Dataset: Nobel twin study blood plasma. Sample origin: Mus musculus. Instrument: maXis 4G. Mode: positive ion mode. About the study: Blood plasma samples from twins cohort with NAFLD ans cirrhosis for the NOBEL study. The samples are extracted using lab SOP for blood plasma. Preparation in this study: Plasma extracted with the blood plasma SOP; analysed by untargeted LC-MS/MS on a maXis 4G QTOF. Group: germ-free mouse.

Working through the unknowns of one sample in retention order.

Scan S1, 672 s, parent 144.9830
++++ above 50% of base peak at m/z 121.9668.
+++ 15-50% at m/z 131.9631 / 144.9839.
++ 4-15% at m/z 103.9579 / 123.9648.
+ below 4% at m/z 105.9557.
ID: Tentative composition C5H2N2NaS+. This scan alone may not settle the call. Much of the strong signal is not assigned to this ion.

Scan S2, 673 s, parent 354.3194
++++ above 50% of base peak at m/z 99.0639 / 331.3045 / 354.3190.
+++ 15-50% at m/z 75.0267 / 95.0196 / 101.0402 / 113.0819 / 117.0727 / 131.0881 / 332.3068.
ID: Not annotated.

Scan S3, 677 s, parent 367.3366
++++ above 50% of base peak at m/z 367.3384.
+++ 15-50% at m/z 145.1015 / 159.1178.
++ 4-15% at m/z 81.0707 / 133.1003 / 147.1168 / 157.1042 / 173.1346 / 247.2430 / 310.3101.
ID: Ion formula C27H43+; adduct and structure open.

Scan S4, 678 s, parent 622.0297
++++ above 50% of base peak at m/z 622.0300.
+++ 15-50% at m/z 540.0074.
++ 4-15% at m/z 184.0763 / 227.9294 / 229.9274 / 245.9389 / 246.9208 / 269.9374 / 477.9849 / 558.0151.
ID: Mass differences fit CH2O2 + H2O to 558.0151.

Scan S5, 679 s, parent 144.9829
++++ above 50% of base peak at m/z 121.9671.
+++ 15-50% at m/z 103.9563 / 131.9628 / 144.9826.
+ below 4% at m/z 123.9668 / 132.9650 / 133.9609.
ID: Tentative composition C5H2N2NaS+. This scan alone may not settle the call. Much of the strong signal is not assigned to this ion.

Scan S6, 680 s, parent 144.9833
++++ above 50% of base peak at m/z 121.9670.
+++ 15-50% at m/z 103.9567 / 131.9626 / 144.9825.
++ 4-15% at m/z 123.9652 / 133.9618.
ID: Tentative composition C5H2N2NaS+. This scan alone may not settle the call. Much of the strong signal is not assigned to this ion.

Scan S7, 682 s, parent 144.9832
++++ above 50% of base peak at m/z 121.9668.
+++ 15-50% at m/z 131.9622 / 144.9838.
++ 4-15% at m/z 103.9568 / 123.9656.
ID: Tentative composition C5H2N2NaS+. This scan alone may not settle the call. Much of the strong signal is not assigned to this ion.

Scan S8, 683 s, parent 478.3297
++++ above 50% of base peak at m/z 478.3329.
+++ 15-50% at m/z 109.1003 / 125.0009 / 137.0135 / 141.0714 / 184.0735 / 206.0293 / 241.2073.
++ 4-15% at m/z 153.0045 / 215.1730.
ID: Tentative composition C24H49NO6P+.
